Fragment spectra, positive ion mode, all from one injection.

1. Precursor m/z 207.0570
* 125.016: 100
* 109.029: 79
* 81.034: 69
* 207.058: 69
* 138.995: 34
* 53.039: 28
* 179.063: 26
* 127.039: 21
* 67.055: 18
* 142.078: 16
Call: Tentative composition C12H12ClO+. This ion alone may not settle the call. Estimated probability 0.89. It comes off at 0.5 min.
Assigned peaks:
  53.039 C4H5+ loss of C8H7ClO
  67.055 C5H7+ loss of C7H5ClO
  81.034 C5H5O+ loss of C7H7Cl
  125.016 C7H6Cl+ loss of C5H6O
  138.995 C7H4ClO+ loss of C5H8
  142.078 C11H10+•
  179.063 C11H12Cl+ loss of CO
  207.058 C12H12ClO+ (precursor)

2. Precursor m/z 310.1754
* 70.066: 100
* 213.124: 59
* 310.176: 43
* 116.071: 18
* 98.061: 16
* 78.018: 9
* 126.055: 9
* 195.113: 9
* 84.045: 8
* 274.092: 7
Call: Likely Pro-Pro-Pro, O=C(O)C1CCCN1C(=O)C1CCCN1C(=O)C1CCCN1 or a close isomer (C15H23N3O4, [M+H]+). Estimated probability 0.77. It comes off at 0.5 min.
Possible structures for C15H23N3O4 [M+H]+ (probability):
  Pro-Pro-Pro, O=C(O)C1CCCN1C(=O)C1CCCN1C(=O)C1CCCN1 0.77
  something else 0.23
Assigned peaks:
  70.066 C4H8N+
  78.018 CH4NO3+
  84.045 C4H6NO+
  98.061 C5H8NO+
  116.071 C5H10NO2+ loss of C10H14N2O2
  126.055 C6H8NO2+ loss of C9H16N2O2
  195.113 C10H15N2O2+ loss of C5H9NO2
  213.124 C10H17N2O3+ loss of C5H7NO
  310.176 C15H24N3O4+ (precursor)

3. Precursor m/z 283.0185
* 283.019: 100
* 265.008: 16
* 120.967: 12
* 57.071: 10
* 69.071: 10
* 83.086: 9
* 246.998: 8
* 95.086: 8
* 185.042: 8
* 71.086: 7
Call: Losses from the precursor: 2 H2O to 246.998, H3PO4 to 185.042, C6H10O5 to 120.967. Small ions: 71.086 C5H11+, 69.071 C5H9+, 57.071 C4H9+. It comes off at 0.5 min.

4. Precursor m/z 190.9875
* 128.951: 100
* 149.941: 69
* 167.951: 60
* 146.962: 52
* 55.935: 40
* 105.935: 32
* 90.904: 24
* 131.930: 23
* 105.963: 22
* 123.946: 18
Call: Likely inorganic or metal-containing ion. Estimated probability 0.80. It comes off at 0.5 min.

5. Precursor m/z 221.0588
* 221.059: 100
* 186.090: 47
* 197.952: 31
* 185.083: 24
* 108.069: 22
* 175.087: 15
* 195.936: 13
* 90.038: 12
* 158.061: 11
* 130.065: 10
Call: Tentative composition C10H10ClN4+. A better scan would help confirm this. It comes off at 0.5 min.

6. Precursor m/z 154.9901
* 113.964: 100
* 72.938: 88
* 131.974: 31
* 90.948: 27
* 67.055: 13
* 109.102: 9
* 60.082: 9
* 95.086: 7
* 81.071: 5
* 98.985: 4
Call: Likely inorganic or metal-containing ion. Estimated probability 0.80. It comes off at 0.5 min.

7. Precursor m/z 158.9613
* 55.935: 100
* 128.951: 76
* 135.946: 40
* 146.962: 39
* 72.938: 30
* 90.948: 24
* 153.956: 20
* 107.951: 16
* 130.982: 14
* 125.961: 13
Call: Likely inorganic or metal-containing ion. Estimated probability 0.80. It comes off at 0.5 min.

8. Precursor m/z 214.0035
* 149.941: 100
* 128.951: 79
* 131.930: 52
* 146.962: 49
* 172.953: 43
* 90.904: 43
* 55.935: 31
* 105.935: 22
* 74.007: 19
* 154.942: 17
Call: Likely inorganic or metal-containing ion. Estimated probability 0.80. It comes off at 0.6 min.

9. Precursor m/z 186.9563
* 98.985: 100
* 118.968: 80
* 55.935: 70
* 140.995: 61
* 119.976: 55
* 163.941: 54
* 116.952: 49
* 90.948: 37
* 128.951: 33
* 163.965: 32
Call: Likely inorganic or metal-containing ion. Estimated probability 0.80. It comes off at 0.6 min.

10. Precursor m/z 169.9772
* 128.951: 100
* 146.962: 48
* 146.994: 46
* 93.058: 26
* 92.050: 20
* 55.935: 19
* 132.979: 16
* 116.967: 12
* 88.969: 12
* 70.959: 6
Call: Likely inorganic or metal-containing ion. Estimated probability 0.80. It comes off at 0.6 min.

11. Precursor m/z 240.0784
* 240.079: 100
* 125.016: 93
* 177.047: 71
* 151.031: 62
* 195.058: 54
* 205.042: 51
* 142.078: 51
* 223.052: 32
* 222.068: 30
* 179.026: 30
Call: [M+H]+ of C12H14ClNO2; best candidate, uncertain: Hydroxynorketamine, NC1(c2ccccc2Cl)CCCC(O)C1=O. Estimated probability 0.70. It comes off at 0.6 min.
Possible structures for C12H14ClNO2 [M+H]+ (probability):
  Hydroxynorketamine, NC1(c2ccccc2Cl)CCCC(O)C1=O 0.70
  2-amino-2-(2-chlorophenyl)-5-hydroxycyclohexan-1-one, NC1(c2ccccc2Cl)CCC(O)CC1=O 0.08
  something else 0.22
Assigned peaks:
  125.016 C7H6Cl+ loss of C5H9NO2
  142.078 C11H10+•
  151.031 C9H8Cl+ loss of C3H7NO2
  177.047 C11H10Cl+ loss of CH5NO2
  179.026 C10H8ClO+ loss of C2H7NO
  195.058 C11H12ClO+ loss of CH3NO
  205.042 C12H10ClO+ loss of H2O + NH3
  222.068 C12H13ClNO+ loss of H2O
  223.052 C12H12ClO2+ loss of NH3
  240.079 C12H15ClNO2+ (precursor)

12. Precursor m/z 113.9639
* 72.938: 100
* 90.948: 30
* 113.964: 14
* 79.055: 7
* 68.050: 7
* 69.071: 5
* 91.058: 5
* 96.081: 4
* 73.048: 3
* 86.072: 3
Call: Reads as iron adduct ion (FeC2H4NO+). Estimated probability 0.97. It comes off at 0.6 min.

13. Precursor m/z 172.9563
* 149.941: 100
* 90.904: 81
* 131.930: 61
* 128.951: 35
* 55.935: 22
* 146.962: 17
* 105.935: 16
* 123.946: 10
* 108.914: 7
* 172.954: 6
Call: Likely inorganic or metal-containing ion. Estimated probability 0.80. It comes off at 0.6 min.

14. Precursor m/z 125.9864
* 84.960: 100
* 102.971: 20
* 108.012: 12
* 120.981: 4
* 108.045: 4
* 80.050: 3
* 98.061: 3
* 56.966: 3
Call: Reads as calcium adduct ion (CaC3H4NO2+). Estimated probability 0.65. It comes off at 0.6 min.

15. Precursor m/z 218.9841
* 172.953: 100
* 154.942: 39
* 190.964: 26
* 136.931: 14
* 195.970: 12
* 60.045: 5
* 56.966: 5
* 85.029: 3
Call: Likely inorganic or metal-containing ion. Estimated probability 0.80. It comes off at 0.6 min.

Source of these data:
Source: Mus musculus
MS platform: Q Exactive Plus
Sample metadata: treatment: uninfected control; extract: methanol-water then dichloromethane-methanol; material: lung tissue; latitude and longitude as deposited: 35.19 N, 97.44 W; method: C8 reverse phase, positive polarity, ddMS2, Q Exactive Plus; health: healthy
Project: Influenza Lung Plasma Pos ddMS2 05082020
